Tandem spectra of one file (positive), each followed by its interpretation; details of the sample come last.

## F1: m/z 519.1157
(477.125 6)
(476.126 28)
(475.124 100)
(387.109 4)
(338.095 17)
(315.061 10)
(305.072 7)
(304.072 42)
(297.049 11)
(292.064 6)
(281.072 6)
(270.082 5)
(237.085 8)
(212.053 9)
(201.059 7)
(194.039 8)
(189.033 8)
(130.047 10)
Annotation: Ion C20H24N4NaO9S+, likely [M+Na]+ of C20H24N4O9S; structure open. This ion alone may not settle the call. Confidence 0.75. Retention time: 3.0 min.
Annotated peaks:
- 130.047 C3H9NNaO3+
- 212.053 C9H10NO5+
- 475.124 C19H24N4NaO7S+ (CO2 lost)

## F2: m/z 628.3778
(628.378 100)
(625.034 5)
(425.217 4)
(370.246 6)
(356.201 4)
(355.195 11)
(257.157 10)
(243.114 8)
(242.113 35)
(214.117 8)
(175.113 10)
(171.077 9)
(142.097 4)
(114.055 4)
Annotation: Ion C27H50N9O8+, likely [M+H]+ of C27H49N9O8; structure open. Confidence 0.79. Retention time: 3.0 min.
Annotated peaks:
- 114.055 C5H8NO2+
- 142.097 C6H12N3O+
- 214.117 C9H16N3O3+
- 355.195 C16H27N4O5+
- 628.378 precursor

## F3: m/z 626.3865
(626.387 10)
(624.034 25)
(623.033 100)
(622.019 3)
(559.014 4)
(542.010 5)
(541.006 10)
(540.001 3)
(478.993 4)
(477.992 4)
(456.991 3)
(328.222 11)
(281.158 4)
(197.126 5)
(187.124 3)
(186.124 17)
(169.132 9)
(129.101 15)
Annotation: Ion C29H52N7O8+, likely [M+H]+ of C29H51N7O8; structure open. Much of the strong signal is not assigned to this ion. Retention time: 3.1 min.

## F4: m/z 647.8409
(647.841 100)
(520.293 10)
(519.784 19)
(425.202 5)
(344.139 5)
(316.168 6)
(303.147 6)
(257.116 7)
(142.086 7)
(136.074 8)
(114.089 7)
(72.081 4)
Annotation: Fragments with one fitting formula: 142.086 C7H12NO2+, 72.081 C4H10N+. Formula: undetermined. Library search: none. Retention time: 3.2 min.

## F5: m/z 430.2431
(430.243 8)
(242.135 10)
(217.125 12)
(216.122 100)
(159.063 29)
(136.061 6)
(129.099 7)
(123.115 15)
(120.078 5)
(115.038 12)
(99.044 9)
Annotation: Likely COC(=O)CCC(=O)OCCN1C(C)(C)CC(OC(=O)CCC(=O)OC)CC1(C)C (C21H35NO8, [M+H]+). Confidence 0.77. Retention time: 3.4 min.
Annotated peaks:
- 99.044 C5H7O2+
- 115.038 C5H7O3+
- 123.115 C9H15+
- 159.063 C7H11O4+
- 216.122 C10H18NO4+
- 242.135 C12H20NO4+
- 430.243 precursor
Candidates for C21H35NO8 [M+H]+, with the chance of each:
- COC(=O)CCC(=O)OCCN1C(C)(C)CC(OC(=O)CCC(=O)OC)CC1(C)C, p=0.77
- other, p=0.23

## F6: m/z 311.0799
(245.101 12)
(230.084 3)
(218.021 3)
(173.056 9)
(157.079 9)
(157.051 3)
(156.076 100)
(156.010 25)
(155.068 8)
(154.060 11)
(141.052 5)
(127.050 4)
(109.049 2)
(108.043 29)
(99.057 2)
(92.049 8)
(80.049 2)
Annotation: Likely Sulfadimethoxine, COc1cc(NS(=O)(=O)c2ccc(N)cc2)nc(OC)n1 (C12H14N4O4S, [M+H]+). Class: Benzene and substituted derivatives. Confidence 0.78. Retention time: 3.9 min.
Annotated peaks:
- 92.049 C6H6N+
- 108.043 C6H6NO+
- 154.060 C6H8N3O2+
- 156.010 C6H6NO2S+
- 156.076 C6H10N3O2+
- 245.101 C12H13N4O2+ (H2O2S lost)
Candidates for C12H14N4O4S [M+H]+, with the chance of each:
- Sulfadimethoxine, COc1cc(NS(=O)(=O)c2ccc(N)cc2)nc(OC)n1, p=0.78
- sulphamoprine, COc1cc(OC)nc(NS(=O)(=O)c2ccc(N)cc2)n1, p=0.09
- Sulfadoxine, COc1ncnc(NS(=O)(=O)c2ccc(N)cc2)c1OC, p=0.05
- other, p=0.08

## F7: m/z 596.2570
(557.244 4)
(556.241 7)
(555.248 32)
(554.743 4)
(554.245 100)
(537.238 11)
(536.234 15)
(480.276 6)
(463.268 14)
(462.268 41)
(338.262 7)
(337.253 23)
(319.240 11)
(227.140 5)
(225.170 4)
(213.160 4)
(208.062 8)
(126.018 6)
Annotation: Ion C26H46NO10S2+, likely [M+H]+ of C26H45NO10S2; structure open. Confidence 0.89. Retention time: 4.0 min.
Annotated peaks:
- 126.018 C5H4NO3+
- 208.062 C7H14NO4S+
- 227.140 C16H19O+
- 463.268 C23H43O7S+
- 536.234 C24H42NO8S2+ (C2H4O2 lost)
- 554.245 C24H44NO9S2+ (C2H2O lost)
Candidates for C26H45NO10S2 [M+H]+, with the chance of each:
- 3-Sulfocholyltaurine, CC(CCC(=O)NCCS(=O)(=O)O)C1CCC2C3C(O)CC4CC(OS(=O)(=O)O)CCC4(C)C3CC(O)C12C, p=0.45
- CC(CCC(=O)NCCS(=O)(=O)O)C1CCC2C3C(OS(=O)(=O)O)CC4CC(O)CCC4(C)C3CC(O)C12C, p=0.07
- other, p=0.48

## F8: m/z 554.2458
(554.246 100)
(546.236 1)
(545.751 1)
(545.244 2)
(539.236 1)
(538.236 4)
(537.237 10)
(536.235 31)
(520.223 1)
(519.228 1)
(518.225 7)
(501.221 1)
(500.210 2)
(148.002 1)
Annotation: Candidate ion formulas, none certain: C27H37N3NaO8+, score 0.22. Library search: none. Retention time: 4.1 min.

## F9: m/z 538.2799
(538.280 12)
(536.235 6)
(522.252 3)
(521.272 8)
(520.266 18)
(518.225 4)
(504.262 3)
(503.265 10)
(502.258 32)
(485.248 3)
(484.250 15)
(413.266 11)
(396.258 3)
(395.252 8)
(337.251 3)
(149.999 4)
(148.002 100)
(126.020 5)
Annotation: Ion C26H45NNaO7S+, likely [M+Na]+ of C26H45NO7S; structure open. Class: Steroids and steroid derivatives. Confidence 0.98. Retention time: 4.1 min.
Annotated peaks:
- 126.020 C2H8NO3S+
- 520.266 C26H43NNaO6S+ (H2O lost)
- 538.280 precursor
Candidates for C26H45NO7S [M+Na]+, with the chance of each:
- taurohyocholic acid, CC(CCC(=O)NCCS(=O)(=O)O)C1CCC2C3C(O)C(O)C4CC(O)CCC4(C)C3CCC12C, p=0.30
- CC(CCC(=O)NCCS(=O)(=O)O)C1CCC2C3C(O)CC4CC(O)CCC4(C)C3C(O)CC12C, p=0.04
- CC(CCC(=O)NCCS(=O)(=O)O)C1CCC2C3CC(O)C4CC(O)CCC4(C)C3CC(O)C12C, p=0.04
- other, p=0.62

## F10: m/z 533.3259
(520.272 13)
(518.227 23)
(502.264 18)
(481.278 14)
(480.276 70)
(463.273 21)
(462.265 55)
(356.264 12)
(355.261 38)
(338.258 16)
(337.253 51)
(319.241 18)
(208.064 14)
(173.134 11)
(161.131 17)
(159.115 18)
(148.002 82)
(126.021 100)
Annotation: [M+NH4]+ of C26H45NO7S; probably taurohyocholic acid, CC(CCC(=O)NCCS(=O)(=O)O)C1CCC2C3C(O)C(O)C4CC(O)CCC4(C)C3CCC12C or a near isomer. Confidence 0.79. Retention time: 4.1 min.
Annotated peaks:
- 126.021 C2H8NO3S+
- 159.115 C12H15+
- 161.131 C12H17+
- 173.134 C10H21S+
- 462.265 C26H40NO4S+ (H9NO3 lost)
- 480.276 C26H42NO5S+ (2 H2O + NH3 lost)
Candidates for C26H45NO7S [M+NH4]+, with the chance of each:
- taurohyocholic acid, CC(CCC(=O)NCCS(=O)(=O)O)C1CCC2C3C(O)C(O)C4CC(O)CCC4(C)C3CCC12C, p=0.18
- CC(CCC(=O)NCCS(=O)(=O)O)C1CCC2C3(O)CCC4CC(O)CCC4(C)C3CC(O)C12C, p=0.06
- other, p=0.76

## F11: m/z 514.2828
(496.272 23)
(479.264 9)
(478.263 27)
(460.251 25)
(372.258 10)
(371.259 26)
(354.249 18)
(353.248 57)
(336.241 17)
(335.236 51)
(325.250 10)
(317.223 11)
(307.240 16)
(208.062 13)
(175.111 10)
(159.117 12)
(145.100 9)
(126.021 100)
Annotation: Tentatively 7-oxo-taurodeoxycholate, CC(CCC(=O)NCCS(=O)(=O)O)C1CCC2C3C(=O)CC4CC(O)CCC4(C)C3CC(O)C12C (C26H43NO7S, [M+H]+). Confidence 0.66. Retention time: 4.2 min.
Annotated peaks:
- 126.021 C2H8NO3S+
- 145.100 C11H13+
- 159.117 C12H15+
- 175.111 C12H15O+
- 208.062 C7H14NO4S+
- 307.240 C23H31+
- 317.223 C24H29+
- 371.259 C21H39O3S+
- 460.251 C26H38NO4S+ (3 H2O lost)
- 496.272 C26H42NO6S+ (H2O lost)
Candidates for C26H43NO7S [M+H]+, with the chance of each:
- 7-oxo-taurodeoxycholate, CC(CCC(=O)NCCS(=O)(=O)O)C1CCC2C3C(=O)CC4CC(O)CCC4(C)C3CC(O)C12C, p=0.66
- other, p=0.34

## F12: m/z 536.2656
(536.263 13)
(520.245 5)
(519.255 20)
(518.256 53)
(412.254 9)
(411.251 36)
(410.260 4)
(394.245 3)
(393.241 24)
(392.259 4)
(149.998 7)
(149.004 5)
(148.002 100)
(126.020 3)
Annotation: Tentatively CC(CCC(=O)NCCS(=O)(=O)O)C1CCC2C3C(O)CC4CC(O)CCC4(C)C3CC(=O)C12C or a related isomer (C26H43NO7S, [M+Na]+). Confidence 0.63. Retention time: 4.2 min.
Annotated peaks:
- 149.998 C5H5NNaOS+
- 536.263 precursor

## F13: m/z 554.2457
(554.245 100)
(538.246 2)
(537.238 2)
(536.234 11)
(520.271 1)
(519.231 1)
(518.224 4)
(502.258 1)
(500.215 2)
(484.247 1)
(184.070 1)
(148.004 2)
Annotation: Neutral losses: H2O to 536.234, 2 H2O to 518.224. Formula: undetermined. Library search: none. Retention time: 4.4 min.

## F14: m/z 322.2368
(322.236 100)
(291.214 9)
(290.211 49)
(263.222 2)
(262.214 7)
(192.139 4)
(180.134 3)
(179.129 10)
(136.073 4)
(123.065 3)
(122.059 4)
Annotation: Tentatively methyl 12-(5-hydroxy-6-methyl-2-pyridinyl)dodecanoate, COC(=O)CCCCCCCCCCCc1ccc(O)c(C)n1 or a related isomer (C19H31NO3, [M+H]+). Confidence 0.51. Retention time: 4.8 min.
Annotated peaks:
- 122.059 C7H8NO+
- 262.214 C17H28NO+ (C2H4O2 lost)
- 290.211 C18H28NO2+ (CH4O lost)
- 322.236 precursor
Candidates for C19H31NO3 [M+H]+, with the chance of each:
- methyl 12-(5-hydroxy-6-methyl-2-pyridinyl)dodecanoate, COC(=O)CCCCCCCCCCCc1ccc(O)c(C)n1, p=0.27
- other, p=0.73

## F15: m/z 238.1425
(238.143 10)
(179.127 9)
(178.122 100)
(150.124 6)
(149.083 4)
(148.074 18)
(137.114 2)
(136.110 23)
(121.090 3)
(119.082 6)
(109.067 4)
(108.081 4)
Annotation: Ion C13H20NO3+, likely [M+H]+ of C13H19NO3; structure open. Confidence 0.85. Retention time: 4.9 min.
Annotated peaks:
- 136.110 C9H14N+
- 148.074 C9H10NO+ (C4H10O2 lost)
- 178.122 C11H16NO+ (C2H4O2 lost)
- 238.143 precursor

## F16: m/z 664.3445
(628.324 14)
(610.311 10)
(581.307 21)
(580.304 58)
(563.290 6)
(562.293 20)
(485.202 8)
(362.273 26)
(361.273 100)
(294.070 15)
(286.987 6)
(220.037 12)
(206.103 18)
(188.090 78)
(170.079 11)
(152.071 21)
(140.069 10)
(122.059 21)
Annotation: Ion C31H55NO12P+, likely [M+H]+ of C31H54NO12P; structure open. Confidence 0.80. Retention time: 6.1 min.
Annotated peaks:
- 122.059 C7H8NO+
- 140.069 C7H10NO2+
- 152.071 C8H10NO2+
- 170.079 C8H12NO3+
- 188.090 C8H14NO4+
- 294.070 C10H17NO7P+
- 610.311 C31H49NO9P+ (3 H2O lost)
Candidates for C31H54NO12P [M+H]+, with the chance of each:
- CCCCCC=CCC=CCC=CCC=CCCCC(=O)OC(CO)COP(=O)(O)OCCNCC1(O)OCC(O)C(O)C1O (in silico), p=0.13
- CCCCCC=CCC=CCC=CCC=CCCCC(=O)OCC(O)COP(=O)(O)OCCNCC1(O)OCC(O)C(O)C1O (in silico), p=0.06
- other, p=0.81

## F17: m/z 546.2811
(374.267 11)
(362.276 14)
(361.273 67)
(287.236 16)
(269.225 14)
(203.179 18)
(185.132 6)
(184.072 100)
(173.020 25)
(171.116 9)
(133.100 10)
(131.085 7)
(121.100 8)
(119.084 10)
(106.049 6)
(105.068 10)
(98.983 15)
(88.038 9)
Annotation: A weak lead: LPS 20:4, C26H44NO9P, [M+H]+. Confidence 0.58. Retention time: 6.2 min.
Annotated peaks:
- 88.038 C3H6NO2+
- 98.983 H4O4P+
- 105.068 C8H9+
- 106.049 C3H8NO3+
- 119.084 C9H11+
- 121.100 C9H13+
- 131.085 C10H11+
- 133.100 C10H13+
- 171.116 C13H15+
- 173.020 C3H10O6P+
- 184.072 C5H15NO4P+
- 185.132 C14H17+
- 203.179 C15H23+
- 269.225 C20H29+
- 287.236 C20H31O+
- 361.273 C23H37O3+
- 374.267 C23H36NO3+

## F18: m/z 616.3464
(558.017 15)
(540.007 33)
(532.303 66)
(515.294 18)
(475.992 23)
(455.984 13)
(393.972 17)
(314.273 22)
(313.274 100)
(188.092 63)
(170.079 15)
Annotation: Ion C27H55NO12P+, likely [M+H]+ of C27H54NO12P; structure open. Class: Glycerophospholipids. Confidence 0.87. Retention time: 6.3 min.
Annotated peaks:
- 170.079 C8H12NO3+
- 515.294 C23H48O10P+
Candidates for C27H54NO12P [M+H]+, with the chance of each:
- CCCCCCCCCCCCCCCC(=O)OCC(O)COP(=O)(O)OCCNCC1(O)OCC(O)C(O)C1O, p=0.41
- CCCCCCCCCCCCCCCC(=O)OC(CO)COP(=O)(O)OCCNCC1(O)OCC(O)C(O)C1O, p=0.13
- other, p=0.46

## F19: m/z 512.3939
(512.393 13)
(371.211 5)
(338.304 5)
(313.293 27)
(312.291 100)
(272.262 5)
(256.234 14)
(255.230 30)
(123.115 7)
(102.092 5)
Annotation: Ion formula probably C29H54NO6+. This scan alone may not settle the call. Retention time: 6.8 min.

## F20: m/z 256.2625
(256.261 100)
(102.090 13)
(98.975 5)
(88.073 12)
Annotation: The ion is C16H34NO+. This scan alone may not settle the call. Retention time: 7.8 min.

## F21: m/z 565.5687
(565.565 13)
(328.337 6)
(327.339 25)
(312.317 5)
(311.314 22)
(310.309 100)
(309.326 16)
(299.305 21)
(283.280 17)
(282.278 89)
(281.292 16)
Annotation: [M+H]+ of C36H72N2O2; probably N-[2-(hexadecanoylamino)ethyl]octadecanamide, CCCCCCCCCCCCCCCCCC(=O)NCCNC(=O)CCCCCCCCCCCCCCC or a near isomer. Confidence 0.73. Retention time: 9.4 min.
Annotated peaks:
- 281.292 C18H37N2+
- 282.278 C18H36NO+
- 299.305 C18H39N2O+
- 309.326 C20H41N2+
- 310.309 C20H40NO+
- 565.565 precursor
Candidates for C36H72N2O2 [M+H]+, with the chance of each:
- N-[2-(hexadecanoylamino)ethyl]octadecanamide, CCCCCCCCCCCCCCCCCC(=O)NCCNC(=O)CCCCCCCCCCCCCCC, p=0.73
- other, p=0.27

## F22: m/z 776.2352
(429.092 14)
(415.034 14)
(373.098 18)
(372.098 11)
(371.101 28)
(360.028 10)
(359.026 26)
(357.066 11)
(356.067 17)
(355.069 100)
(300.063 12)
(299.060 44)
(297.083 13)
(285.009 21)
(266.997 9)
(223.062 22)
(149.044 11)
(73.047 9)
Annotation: Likely siloxane background ion. Confidence 0.95. Retention time: 10.1 min.

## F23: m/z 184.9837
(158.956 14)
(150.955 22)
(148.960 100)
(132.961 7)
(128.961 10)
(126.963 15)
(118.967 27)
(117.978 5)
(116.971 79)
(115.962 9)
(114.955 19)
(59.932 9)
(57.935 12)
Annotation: Likely inorganic or metal-containing ion. Confidence 0.80. Retention time: 10.5 min.

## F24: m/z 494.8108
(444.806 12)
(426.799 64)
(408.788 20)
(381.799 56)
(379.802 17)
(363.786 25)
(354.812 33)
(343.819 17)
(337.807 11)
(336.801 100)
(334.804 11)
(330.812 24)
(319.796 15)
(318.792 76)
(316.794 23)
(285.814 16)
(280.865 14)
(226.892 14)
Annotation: Likely inorganic or metal-containing ion. Confidence 0.80. Retention time: 10.8 min.

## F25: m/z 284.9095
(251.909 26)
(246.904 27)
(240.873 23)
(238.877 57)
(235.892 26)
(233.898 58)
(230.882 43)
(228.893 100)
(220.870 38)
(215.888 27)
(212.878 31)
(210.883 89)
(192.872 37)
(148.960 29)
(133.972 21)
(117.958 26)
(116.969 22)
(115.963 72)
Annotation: Likely inorganic or metal-containing ion. Confidence 0.80. Retention time: 10.9 min.

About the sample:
Species: Mus musculus
Instrument: impact
Method: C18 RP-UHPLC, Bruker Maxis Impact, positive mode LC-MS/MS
Tags: GNPS, Metabolomics, mus musculus
MassIVE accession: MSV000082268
